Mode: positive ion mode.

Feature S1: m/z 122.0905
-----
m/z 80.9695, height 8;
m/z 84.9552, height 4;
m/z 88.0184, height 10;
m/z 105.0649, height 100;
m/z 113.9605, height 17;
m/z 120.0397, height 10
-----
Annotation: Precursor loses NH3 to 105.0649. RT 12.4 min.

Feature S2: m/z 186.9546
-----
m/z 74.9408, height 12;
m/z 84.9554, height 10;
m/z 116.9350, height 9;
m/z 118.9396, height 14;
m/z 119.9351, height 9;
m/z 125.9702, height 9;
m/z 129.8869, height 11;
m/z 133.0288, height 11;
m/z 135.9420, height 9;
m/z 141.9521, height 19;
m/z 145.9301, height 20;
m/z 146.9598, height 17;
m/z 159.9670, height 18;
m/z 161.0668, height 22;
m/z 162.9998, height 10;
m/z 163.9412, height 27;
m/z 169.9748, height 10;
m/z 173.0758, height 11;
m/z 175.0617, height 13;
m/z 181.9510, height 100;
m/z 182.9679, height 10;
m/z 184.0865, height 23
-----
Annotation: Reads as inorganic or metal-containing ion. A better scan would help confirm this. RT 12.8 min.

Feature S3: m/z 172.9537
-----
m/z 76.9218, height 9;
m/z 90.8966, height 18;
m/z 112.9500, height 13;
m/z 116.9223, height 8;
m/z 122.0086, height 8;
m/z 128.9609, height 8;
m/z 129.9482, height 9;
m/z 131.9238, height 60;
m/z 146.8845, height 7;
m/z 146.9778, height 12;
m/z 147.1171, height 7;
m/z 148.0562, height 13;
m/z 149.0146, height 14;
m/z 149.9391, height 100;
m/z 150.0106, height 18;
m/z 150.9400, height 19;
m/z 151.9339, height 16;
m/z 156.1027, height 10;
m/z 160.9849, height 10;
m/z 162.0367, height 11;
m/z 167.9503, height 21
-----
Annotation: No confident match or formula. RT 12.3 min.

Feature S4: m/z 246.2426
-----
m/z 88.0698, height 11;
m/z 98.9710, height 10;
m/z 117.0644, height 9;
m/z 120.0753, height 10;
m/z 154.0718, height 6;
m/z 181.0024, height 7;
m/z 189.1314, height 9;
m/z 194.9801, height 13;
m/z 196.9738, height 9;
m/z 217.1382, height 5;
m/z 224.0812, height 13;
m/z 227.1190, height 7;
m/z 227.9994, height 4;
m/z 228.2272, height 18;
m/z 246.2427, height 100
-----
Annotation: Ion formula probably C14H32NO2+. RT 11.4 min.

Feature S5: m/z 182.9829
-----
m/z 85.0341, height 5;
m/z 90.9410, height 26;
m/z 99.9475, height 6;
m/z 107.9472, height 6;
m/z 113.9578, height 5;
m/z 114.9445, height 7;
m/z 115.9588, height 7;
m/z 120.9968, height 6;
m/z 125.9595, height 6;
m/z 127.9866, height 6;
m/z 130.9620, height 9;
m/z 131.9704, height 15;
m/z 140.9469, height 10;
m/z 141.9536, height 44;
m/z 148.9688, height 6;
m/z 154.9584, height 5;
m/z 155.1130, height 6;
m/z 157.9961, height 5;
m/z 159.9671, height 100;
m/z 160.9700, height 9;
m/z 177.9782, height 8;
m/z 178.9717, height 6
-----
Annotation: Reads as inorganic or metal-containing ion. RT 12.4 min.

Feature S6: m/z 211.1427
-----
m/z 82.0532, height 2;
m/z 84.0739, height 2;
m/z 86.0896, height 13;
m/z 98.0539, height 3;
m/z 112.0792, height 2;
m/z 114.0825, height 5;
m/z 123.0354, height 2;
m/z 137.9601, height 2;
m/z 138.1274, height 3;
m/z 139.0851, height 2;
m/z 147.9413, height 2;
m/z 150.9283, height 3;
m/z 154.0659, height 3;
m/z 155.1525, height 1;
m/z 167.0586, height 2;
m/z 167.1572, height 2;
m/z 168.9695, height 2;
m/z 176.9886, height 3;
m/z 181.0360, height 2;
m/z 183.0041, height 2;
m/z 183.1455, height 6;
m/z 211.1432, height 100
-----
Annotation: Composition C11H19N2O2+; not identified further. A better scan would help confirm this. RT 12.9 min.

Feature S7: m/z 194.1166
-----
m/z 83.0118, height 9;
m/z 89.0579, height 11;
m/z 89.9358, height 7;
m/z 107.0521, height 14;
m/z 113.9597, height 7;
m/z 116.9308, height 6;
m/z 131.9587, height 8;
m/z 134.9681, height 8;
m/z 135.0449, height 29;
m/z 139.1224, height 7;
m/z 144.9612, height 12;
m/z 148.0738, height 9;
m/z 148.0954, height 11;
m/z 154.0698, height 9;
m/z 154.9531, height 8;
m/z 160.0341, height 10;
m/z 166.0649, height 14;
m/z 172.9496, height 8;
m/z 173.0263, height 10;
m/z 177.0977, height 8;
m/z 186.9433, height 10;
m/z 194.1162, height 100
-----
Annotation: Ion formula probably C11H16NO2+. A better scan would help confirm this. RT 11.0 min.

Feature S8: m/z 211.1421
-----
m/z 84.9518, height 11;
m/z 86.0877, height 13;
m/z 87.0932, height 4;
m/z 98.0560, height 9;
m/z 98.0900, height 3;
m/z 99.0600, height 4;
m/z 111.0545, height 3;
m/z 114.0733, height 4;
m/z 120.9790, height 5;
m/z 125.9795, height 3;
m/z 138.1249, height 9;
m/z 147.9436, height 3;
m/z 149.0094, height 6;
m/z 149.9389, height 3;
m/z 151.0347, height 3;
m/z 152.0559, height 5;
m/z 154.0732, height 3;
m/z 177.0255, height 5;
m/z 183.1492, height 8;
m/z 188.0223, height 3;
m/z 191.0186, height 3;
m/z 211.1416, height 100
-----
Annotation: Ion formula probably C11H19N2O2+. A better scan would help confirm this. RT 12.4 min.

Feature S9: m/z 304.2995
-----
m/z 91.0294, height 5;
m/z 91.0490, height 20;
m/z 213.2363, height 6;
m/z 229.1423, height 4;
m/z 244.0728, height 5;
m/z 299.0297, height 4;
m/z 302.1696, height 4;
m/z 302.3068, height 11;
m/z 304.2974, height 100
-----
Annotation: Composition C21H38N+; not identified further. A better scan would help confirm this. RT 11.6 min.

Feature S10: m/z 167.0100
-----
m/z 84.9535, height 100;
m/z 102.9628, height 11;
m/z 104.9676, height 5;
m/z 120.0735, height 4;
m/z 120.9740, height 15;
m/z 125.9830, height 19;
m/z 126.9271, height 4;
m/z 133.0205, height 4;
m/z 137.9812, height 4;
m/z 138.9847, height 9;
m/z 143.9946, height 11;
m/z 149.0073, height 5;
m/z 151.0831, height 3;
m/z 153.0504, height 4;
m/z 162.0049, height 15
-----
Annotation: Reads as inorganic or metal-containing ion. RT 12.4 min.

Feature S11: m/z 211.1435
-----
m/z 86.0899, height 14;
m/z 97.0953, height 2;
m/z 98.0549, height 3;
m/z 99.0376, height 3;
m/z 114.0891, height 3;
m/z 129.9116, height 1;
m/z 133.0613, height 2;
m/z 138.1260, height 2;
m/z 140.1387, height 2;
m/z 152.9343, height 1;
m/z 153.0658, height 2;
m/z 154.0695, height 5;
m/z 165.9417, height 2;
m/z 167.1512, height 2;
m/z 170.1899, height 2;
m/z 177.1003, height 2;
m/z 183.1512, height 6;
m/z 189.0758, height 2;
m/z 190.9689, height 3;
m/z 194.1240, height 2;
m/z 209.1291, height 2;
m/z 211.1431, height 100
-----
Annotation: Composition C11H19N2O2+; not identified further. RT 11.5 min.

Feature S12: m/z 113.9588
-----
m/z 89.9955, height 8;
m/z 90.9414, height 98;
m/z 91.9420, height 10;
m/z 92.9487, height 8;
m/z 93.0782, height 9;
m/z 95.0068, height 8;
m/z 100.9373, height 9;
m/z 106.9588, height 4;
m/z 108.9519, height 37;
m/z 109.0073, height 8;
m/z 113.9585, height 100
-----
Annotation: Reads as inorganic or metal-containing ion. A better scan would help confirm this. RT 12.3 min.

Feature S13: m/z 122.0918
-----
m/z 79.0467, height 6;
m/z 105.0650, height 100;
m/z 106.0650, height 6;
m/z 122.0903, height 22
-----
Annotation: Ion C3H12N3O2+, likely [M+H]+ of C3H11N3O2; structure open. A better scan would help confirm this. RT 11.8 min.
Peaks:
105.0650 C3H9N2O2+ loss of NH3

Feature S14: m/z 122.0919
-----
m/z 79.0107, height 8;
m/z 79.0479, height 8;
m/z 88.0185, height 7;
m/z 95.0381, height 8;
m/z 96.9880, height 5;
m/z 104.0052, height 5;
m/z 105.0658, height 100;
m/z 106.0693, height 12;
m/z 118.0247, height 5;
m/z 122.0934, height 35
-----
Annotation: Precursor loses NH3 to 105.0658. Candidate ion formulas, none certain: C3H12N3O2+ (score 0.68, explains 32%). Top candidate: [M+H]+ of C3H11N3O2. RT 11.4 min.

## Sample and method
Species named by the depositors: Homo sapiens
Instrument: maXis
Preparation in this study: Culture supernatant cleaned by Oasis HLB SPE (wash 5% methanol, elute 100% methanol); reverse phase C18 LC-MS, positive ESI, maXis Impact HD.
Strain: Microbacterium sp. F0373
Extract: SPE, 100% methanol elution
Medium: tryptic soy broth
Method: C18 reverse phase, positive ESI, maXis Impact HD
Setting: aerobic
Material: culture supernatant
Project: HMP cultures full set
